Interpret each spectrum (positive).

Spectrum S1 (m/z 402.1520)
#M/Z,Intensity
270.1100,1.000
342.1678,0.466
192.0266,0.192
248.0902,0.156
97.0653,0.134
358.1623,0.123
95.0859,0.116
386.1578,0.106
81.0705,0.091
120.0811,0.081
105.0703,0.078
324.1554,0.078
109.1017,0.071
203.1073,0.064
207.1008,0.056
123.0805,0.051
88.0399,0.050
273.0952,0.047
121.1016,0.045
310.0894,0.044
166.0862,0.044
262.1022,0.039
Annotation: C19H25NNaO7+; most likely C19H25NO7 as [M+Na]+. No structure assigned. Another ion of the same compound would help confirm this. Observed at 853 s.
Peak formulas, by exact mass: 358.1623 = C18H25NNaO5+ (loss of CO2); 310.0894 = C12H17NNaO7+ (loss of C7H8); 273.0952 = C10H18NaO7+; 270.1100 = C14H17NNaO3+; 248.0902 = C11H15NNaO4+; 203.1073 = C13H15O2+; 192.0266 = C7H7NNaO4+; 166.0862 = C9H12NO2+; 123.0805 = C8H11O+; 121.1016 = C9H13+; 120.0811 = C8H10N+; 109.1017 = C8H13+; 105.0703 = C8H9+; 97.0653 = C6H9O+; 95.0859 = C7H11+; 88.0399 = C3H6NO2+; 81.0705 = C6H9+

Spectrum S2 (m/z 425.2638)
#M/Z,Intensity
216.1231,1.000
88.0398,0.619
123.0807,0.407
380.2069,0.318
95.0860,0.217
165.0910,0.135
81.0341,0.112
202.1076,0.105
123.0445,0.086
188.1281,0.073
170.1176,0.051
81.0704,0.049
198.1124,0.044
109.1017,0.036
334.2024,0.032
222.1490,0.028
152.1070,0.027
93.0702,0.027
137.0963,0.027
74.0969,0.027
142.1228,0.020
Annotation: Neutral losses: C2H7N to 380.2069. Low-mass fragments fit 123.0807 C8H11O+, 123.0445 C7H7O2+, 95.0860 C7H11+, 88.0398 C3H6NO2+, 81.0341 C5H5O+. Formula candidates: C22H37N2O6+ (score 0.34, explains 100%). Observed at 873 s.

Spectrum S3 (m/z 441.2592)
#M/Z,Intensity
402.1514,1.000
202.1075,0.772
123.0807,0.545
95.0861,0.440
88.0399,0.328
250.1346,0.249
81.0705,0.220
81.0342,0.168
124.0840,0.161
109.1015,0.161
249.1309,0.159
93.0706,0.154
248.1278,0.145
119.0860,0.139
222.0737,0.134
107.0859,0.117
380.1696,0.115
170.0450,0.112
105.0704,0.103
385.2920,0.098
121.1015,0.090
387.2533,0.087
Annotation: Low-mass fragments fit 123.0807 C8H11O+, 121.1015 C9H13+, 119.0860 C9H11+, 109.1015 C8H13+, 107.0859 C8H11+, 105.0704 C8H9+, 95.0861 C7H11+, 93.0706 C7H9+, 88.0399 C3H6NO2+, 81.0705 C6H9+, 81.0342 C5H5O+. Observed at 850 s.

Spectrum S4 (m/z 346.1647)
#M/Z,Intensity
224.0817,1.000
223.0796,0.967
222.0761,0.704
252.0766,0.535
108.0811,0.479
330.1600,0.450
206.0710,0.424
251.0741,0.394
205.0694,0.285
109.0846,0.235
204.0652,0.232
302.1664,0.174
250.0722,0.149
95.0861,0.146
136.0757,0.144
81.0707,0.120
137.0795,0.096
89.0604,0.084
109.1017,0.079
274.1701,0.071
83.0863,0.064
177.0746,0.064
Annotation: Ion formula probably C19H24NO5+. Another ion of the same compound would help confirm this. Observed at 848 s.

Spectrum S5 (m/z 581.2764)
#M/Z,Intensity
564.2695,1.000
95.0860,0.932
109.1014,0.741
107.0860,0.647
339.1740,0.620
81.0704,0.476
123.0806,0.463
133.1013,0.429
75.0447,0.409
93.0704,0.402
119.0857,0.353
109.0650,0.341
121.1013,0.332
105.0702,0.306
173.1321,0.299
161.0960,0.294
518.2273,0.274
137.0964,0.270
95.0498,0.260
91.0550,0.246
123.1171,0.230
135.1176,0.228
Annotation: Low-mass fragments fit 137.0964 C9H13O+, 135.1176 C10H15+, 133.1013 C10H13+, 123.1171 C9H15+, 123.0806 C8H11O+, 121.1013 C9H13+, 119.0857 C9H11+, 109.1014 C8H13+, 109.0650 C7H9O+, 107.0860 C8H11+, 105.0702 C8H9+, 95.0860 C7H11+, 95.0498 C6H7O+, 93.0704 C7H9+, 91.0550 C7H7+, 81.0704 C6H9+, 75.0447 C3H7O2+. Observed at 842 s.

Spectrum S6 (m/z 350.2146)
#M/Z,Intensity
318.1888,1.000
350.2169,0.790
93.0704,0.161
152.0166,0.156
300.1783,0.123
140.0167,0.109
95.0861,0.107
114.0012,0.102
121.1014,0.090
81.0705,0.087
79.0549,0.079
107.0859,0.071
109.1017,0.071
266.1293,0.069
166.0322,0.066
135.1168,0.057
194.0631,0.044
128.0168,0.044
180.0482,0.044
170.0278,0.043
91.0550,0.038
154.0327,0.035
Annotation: C20H32NO2S+; most likely C20H31NO2S as [M+H]+. No structure assigned. Observed at 878 s.
Peak formulas, by exact mass: 350.2169 = C20H32NO2S+ precursor; 318.1888 = C19H28NOS+ (loss of CH4O); 300.1783 = C19H26NS+ (loss of CH6O2); 194.0631 = C10H12NOS+; 180.0482 = C9H10NOS+; 170.0278 = C7H8NO2S+; 166.0322 = C8H8NOS+; 152.0166 = C7H6NOS+; 140.0167 = C6H6NOS+; 135.1168 = C10H15+; 128.0168 = C5H6NOS+; 121.1014 = C9H13+; 114.0012 = C4H4NOS+; 109.1017 = C8H13+; 107.0859 = C8H11+; 95.0861 = C7H11+; 93.0704 = C7H9+; 81.0705 = C6H9+; 79.0549 = C6H7+

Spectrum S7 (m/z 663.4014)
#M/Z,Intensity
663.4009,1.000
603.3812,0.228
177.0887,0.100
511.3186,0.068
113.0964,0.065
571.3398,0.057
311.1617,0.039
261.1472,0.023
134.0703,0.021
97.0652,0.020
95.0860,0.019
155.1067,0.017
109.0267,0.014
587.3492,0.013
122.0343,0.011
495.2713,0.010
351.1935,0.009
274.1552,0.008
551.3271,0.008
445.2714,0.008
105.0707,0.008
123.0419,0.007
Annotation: C42H56NaO5+; most likely C42H56O5 as [M+Na]+. No structure assigned. Class: Prenol lipids. Observed at 898 s.
Structure candidates for C42H56O5 [M+Na]+, most likely first: Crassostreaxanthin A acetate, CC(=O)CC1CC(C)C(C)(CC(=O)C(C)=CC=CC(C)=CC=CC=C(C)C=CC=C(C)C#CC2=C(C)CC(OC(C)=O)CC2(C)C)O1 (0.33); none of these (0.67)
Peak formulas, by exact mass: 663.4009 = C42H56NaO5+ precursor; 603.3812 = C40H52NaO3+ (loss of C2H4O2); 587.3492 = C39H48NaO3+ (loss of C3H8O2); 571.3398 = C35H48NaO5+ (loss of C7H8); 511.3186 = C33H44NaO3+; 311.1617 = C18H24NaO3+; 261.1472 = C14H22NaO3+; 177.0887 = C9H14NaO2+; 155.1067 = C9H15O2+; 113.0964 = C7H13O+; 109.0267 = C4H6NaO2+; 97.0652 = C6H9O+; 95.0860 = C7H11+

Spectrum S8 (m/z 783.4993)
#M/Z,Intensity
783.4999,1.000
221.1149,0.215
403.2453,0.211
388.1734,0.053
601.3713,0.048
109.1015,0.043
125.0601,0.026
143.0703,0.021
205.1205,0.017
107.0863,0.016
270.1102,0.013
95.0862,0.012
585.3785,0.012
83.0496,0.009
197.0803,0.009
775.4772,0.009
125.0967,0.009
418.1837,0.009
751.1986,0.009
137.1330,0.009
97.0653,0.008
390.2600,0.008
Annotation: Low-mass fragments fit 143.0703 C7H11O3+, 125.0601 C7H9O2+, 109.1015 C8H13+, 107.0863 C8H11+, 95.0862 C7H11+. Observed at 899 s.

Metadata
Species named by the depositors: Streptomyces
MS platform: Q Exactive
Sample: extract: methanol
Project: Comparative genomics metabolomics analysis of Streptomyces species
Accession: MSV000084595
